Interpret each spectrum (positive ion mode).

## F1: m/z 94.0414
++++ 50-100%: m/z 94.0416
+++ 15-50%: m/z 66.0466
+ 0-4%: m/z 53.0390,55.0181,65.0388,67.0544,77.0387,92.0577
Losses from the precursor: CO to 66.0466. Fragments with one fitting formula: 65.0388 C5H5+, 53.0390 C4H5+. It comes off at 15.5 min.

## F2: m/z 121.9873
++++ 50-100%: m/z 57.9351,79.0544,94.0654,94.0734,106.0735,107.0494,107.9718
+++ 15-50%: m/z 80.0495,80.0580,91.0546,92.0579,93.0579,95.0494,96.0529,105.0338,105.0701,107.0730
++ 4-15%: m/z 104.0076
Not annotated. It comes off at 15.5 min.

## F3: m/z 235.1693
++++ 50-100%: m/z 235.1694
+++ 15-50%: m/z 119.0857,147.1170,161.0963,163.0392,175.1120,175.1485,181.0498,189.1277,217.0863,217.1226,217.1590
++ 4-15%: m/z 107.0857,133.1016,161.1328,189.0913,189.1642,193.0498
The ion is C15H23O2+. It comes off at 15.3 min.
Fragment ions: 235.1694 precursor; 217.1590 C15H21O+; 189.1642 C14H21+; 189.1277 C13H17O+; 175.1485 C13H19+; 175.1120 C12H15O+; 161.1328 C12H17+; 161.0963 C11H13O+; 147.1170 C11H15+; 133.1016 C10H13+; 119.0857 C9H11+; 107.0857 C8H11+

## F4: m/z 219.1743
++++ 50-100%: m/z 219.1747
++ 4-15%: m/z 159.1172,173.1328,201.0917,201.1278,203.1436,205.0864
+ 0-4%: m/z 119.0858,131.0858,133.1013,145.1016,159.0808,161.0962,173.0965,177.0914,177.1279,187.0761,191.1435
The ion is C15H23O+. It comes off at 15.2 min.
Fragment ions: 219.1747 precursor; 203.1436 C14H19O+; 191.1435 C13H19O+; 177.1279 C12H17O+; 173.1328 C13H17+; 161.0962 C11H13O+; 159.1172 C12H15+; 145.1016 C11H13+; 133.1013 C10H13+; 131.0858 C10H11+; 119.0858 C9H11+

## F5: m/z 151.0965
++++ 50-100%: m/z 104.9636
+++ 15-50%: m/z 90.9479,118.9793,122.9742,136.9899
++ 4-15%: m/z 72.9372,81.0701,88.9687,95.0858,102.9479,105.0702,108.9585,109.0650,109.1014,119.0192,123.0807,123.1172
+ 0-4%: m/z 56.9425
Ion C6H15O4+, likely [M+H]+ of C6H14O4; structure open. Some main peaks are unassigned, so the spectrum may be mixed. It comes off at 15.5 min.

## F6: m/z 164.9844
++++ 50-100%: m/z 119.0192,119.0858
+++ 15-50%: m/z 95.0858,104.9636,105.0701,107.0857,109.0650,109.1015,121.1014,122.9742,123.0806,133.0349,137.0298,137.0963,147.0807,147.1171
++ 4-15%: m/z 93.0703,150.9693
Likely iron adduct ion: FeC3H9O4+. This scan alone may not settle the call. It comes off at 15.5 min.

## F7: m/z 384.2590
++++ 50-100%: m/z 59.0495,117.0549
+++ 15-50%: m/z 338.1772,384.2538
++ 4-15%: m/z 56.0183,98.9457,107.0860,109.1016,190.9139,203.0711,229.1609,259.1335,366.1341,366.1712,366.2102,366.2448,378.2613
Ion C17H38NO8+, likely [M+NH4]+ of C17H34O8; structure open. It comes off at 15.4 min.
Structure candidates for C17H34O8 [M+NH4]+, most likely first: CC(CO)OCC(C)OCC(C)OCC(C)OCC(C)OCC(=O)O (in silico) 0.09; CC(O)COC(C)COC(C)COC(C)COC(C)COC(=O)CO (in silico) 0.06; not listed 0.85
Fragment ions: 117.0549 C5H9O3+; 109.1016 C8H13+; 107.0860 C8H11+; 59.0495 C3H7O+

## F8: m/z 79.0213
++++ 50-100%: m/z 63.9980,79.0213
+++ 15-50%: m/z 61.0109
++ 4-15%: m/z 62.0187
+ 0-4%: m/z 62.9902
Best structure, with high confidence: Dimethyl sulfoxide, C[S+](C)[O-] (C2H6OS, [M+H]+). It comes off at 15.5 min.
Structure candidates for C2H6OS [M+H]+, most likely first: Dimethyl sulfoxide, C[S+](C)[O-] 0.90; not listed 0.10
Fragment ions: 79.0213 precursor; 61.0109 C2H5S+

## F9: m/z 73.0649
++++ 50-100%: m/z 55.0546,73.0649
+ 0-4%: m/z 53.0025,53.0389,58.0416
Ion C4H9O+, likely [M+H]+ of C4H8O; structure open. Class: Organooxygen compounds. It comes off at 15.3 min.
Structure candidates for C4H8O [M+H]+, most likely first: Butanone, CCC(C)=O 0.47; 2-methylpropanal, CC(C)C=O 0.11; not listed 0.42
Fragment ions: 73.0649 precursor; 55.0546 C4H7+

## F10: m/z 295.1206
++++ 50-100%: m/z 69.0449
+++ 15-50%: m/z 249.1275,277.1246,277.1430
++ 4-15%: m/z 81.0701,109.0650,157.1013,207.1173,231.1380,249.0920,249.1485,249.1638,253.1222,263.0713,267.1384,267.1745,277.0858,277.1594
Ion formula probably C15H20ClN2O2+. It comes off at 15.5 min.
Structure candidates for C15H19ClN2O2 [M+H]+, most likely first: 1-(4-chlorophenoxy)-1-imidazol-1-yl-3,3-dimethylbutan-2-ol, CC(C)(C)C(O)C(Oc1ccc(Cl)cc1)n1ccnc1 0.38; not listed 0.62
Fragment ions: 277.0858 C15H16ClNO2+•; 231.1380 C15H19O2+; 157.1013 C12H13+; 109.0650 C7H9O+; 81.0701 C6H9+; 69.0449 C3H5N2+

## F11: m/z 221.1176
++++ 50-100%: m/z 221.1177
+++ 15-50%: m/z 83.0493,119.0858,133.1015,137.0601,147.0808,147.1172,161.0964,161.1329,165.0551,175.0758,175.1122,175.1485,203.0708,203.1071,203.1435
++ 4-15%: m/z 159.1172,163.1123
Ion C13H17O3+, likely [M+H]+ of C13H16O3; structure open. It comes off at 15.3 min.
Fragment ions: 221.1177 precursor; 203.1071 C13H15O2+; 175.1122 C12H15O+; 175.0758 C11H11O2+; 165.0551 C9H9O3+; 163.1123 C11H15O+; 161.0964 C11H13O+; 159.1172 C12H15+; 147.1172 C11H15+; 147.0808 C10H11O+; 137.0601 C8H9O2+; 133.1015 C10H13+; 119.0858 C9H11+; 83.0493 C5H7O+

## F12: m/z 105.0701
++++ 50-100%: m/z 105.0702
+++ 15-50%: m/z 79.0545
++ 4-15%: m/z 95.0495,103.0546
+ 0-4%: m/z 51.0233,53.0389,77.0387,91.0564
The ion is C8H9+. It comes off at 15.3 min.

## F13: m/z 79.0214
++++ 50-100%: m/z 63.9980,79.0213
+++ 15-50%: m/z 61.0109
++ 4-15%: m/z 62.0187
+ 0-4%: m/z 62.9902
Best structure, with high confidence: Dimethyl sulfoxide, C[S+](C)[O-] (C2H6OS, [M+H]+). It comes off at 15.3 min.
Structure candidates for C2H6OS [M+H]+, most likely first: Dimethyl sulfoxide, C[S+](C)[O-] 0.90; not listed 0.10
Fragment ions: 79.0213 precursor; 61.0109 C2H5S+

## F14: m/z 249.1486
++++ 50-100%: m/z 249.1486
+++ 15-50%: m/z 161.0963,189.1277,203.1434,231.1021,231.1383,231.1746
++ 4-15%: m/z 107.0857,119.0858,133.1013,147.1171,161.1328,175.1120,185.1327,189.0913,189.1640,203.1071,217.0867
Ion C15H21O3+, likely [M+H]+ of C15H20O3; structure open. Class: Prenol lipids. It comes off at 15.4 min.
Fragment ions: 249.1486 precursor; 231.1383 C15H19O2+; 203.1434 C14H19O+; 203.1071 C13H15O2+; 189.1277 C13H17O+; 189.0913 C12H13O2+; 185.1327 C14H17+; 175.1120 C12H15O+; 161.1328 C12H17+; 161.0963 C11H13O+; 147.1171 C11H15+; 133.1013 C10H13+; 119.0858 C9H11+; 107.0857 C8H11+

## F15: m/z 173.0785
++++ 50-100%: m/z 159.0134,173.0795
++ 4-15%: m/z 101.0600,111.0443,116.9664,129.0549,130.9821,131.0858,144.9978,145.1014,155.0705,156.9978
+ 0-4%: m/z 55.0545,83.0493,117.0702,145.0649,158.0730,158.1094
Ion formula probably C6H14NaO4+. Another ion of the same compound would help confirm this. It comes off at 15.3 min.

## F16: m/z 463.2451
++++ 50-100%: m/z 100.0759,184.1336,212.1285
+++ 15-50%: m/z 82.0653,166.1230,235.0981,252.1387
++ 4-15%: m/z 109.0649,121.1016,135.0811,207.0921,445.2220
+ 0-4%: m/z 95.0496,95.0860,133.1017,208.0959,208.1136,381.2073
Ion formula probably C25H31N6O3+. This scan alone may not settle the call. It comes off at 15.4 min.
Fragment ions: 252.1387 C17H18NO+; 235.0981 C14H11N4+; 212.1285 C11H18NO3+; 207.0921 C14H11N2+; 184.1336 C10H18NO2+; 166.1230 C10H16NO+; 135.0811 C9H11O+; 121.1016 C9H13+; 109.0649 C7H9O+; 100.0759 C5H10NO+; 82.0653 C5H8N+

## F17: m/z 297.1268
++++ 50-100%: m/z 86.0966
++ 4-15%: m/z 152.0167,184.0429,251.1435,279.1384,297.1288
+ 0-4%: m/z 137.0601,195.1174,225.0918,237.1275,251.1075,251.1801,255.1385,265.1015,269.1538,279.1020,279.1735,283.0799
Ion formula probably C14H21N2O3S+. This spectrum alone may not be enough to confirm it. It comes off at 15.4 min.
Structure candidates for C14H20N2O3S [M+H]+, most likely first: H-Phe-Met-OH, CSCCC(NC(=O)C(N)Cc1ccccc1)C(=O)O 0.36; not listed 0.64
Fragment ions: 297.1288 precursor; 184.0429 C8H10NO2S+; 152.0167 C7H6NOS+; 86.0966 C5H12N+

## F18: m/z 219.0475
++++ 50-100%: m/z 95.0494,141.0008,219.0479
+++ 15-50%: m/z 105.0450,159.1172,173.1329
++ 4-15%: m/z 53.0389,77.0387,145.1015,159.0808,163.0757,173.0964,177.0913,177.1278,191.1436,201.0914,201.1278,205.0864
[M+H]+ of C12H10O2S, probably Diphenylsulfone, O=S(=O)(c1ccccc1)c1ccccc1. It comes off at 15.5 min.
Structure candidates for C12H10O2S [M+H]+, most likely first: Diphenylsulfone, O=S(=O)(c1ccccc1)c1ccccc1 0.78; not listed 0.22
Fragment ions: 219.0479 precursor; 159.0808 C11H11O+; 141.0008 C6H5O2S+ (*S(=O)(=O)c1ccccc1); 95.0494 C6H7O+; 77.0387 C6H5+ phenyl; 53.0389 C4H5+

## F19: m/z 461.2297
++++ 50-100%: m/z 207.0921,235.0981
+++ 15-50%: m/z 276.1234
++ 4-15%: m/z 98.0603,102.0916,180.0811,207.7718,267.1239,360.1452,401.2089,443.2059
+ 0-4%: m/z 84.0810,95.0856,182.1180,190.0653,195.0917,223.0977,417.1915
Ion C25H29N6O3+, likely [M+H]+ of C25H28N6O3; structure open. It comes off at 15.4 min.
Fragment ions: 401.2089 C23H25N6O+; 360.1452 C20H18N5O2+; 276.1234 C13H16N4O3+•; 267.1239 C15H15N4O+; 235.0981 C14H11N4+; 207.0921 C14H11N2+; 180.0811 C13H10N+; 102.0916 C5H12NO+; 98.0603 C5H8NO+

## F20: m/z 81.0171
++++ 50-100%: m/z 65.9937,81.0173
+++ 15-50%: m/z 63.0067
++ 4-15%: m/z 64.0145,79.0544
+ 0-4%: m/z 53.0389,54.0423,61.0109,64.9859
Losses from the precursor: H2O to 63.0067. It comes off at 15.4 min.

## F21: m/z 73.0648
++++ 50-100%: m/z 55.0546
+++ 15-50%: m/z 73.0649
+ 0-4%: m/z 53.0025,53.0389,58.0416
Ion C4H9O+, likely [M+H]+ of C4H8O; structure open. Class: Organooxygen compounds. It comes off at 15.5 min.
Structure candidates for C4H8O [M+H]+, most likely first: Butanone, CCC(C)=O 0.47; 2-methylpropanal, CC(C)C=O 0.11; not listed 0.42
Fragment ions: 73.0649 precursor; 55.0546 C4H7+

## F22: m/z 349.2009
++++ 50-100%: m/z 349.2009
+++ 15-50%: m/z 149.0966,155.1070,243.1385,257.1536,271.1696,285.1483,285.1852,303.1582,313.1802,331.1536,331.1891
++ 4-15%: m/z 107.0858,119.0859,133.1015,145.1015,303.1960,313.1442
Ion C20H29O5+, likely [M+H]+ of C20H28O5; structure open. It comes off at 15.3 min.
Fragment ions: 349.2009 precursor; 313.1802 C20H25O3+; 303.1960 C19H27O3+; 285.1852 C19H25O2+; 285.1483 C18H21O3+; 271.1696 C18H23O2+; 257.1536 C17H21O2+; 243.1385 C16H19O2+; 155.1070 C9H15O2+; 149.0966 C10H13O+; 145.1015 C11H13+; 133.1015 C10H13+; 119.0859 C9H11+; 107.0858 C8H11+

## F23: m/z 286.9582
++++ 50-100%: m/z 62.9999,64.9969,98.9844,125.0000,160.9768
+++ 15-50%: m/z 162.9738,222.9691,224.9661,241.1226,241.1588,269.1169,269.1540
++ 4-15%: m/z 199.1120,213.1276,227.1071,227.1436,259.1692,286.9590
Ion formula probably C6H13Cl3O4P+. The selected precursor is its M+2 isotope peak. It comes off at 15.3 min.

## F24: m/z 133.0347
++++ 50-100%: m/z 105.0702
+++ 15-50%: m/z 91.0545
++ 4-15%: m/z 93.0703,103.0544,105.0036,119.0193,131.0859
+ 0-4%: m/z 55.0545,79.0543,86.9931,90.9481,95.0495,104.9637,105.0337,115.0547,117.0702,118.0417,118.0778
Not annotated. It comes off at 15.2 min.

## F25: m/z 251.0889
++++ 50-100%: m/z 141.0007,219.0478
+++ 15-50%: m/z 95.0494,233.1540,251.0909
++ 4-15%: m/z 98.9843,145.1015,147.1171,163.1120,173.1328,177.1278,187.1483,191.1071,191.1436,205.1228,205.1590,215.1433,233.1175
Ion formula probably C11H16NaO5+. Another ion of the same compound would help confirm this. Some main peaks are unassigned, so the spectrum may be mixed. It comes off at 15.6 min.

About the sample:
Mass spectrometer: Q Exactive HF
Material: river surface water
Setting: river, Luxembourg monitoring
Extract: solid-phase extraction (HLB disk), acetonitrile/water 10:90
Method: LC-HRMS Q Exactive HF, positive mode
Data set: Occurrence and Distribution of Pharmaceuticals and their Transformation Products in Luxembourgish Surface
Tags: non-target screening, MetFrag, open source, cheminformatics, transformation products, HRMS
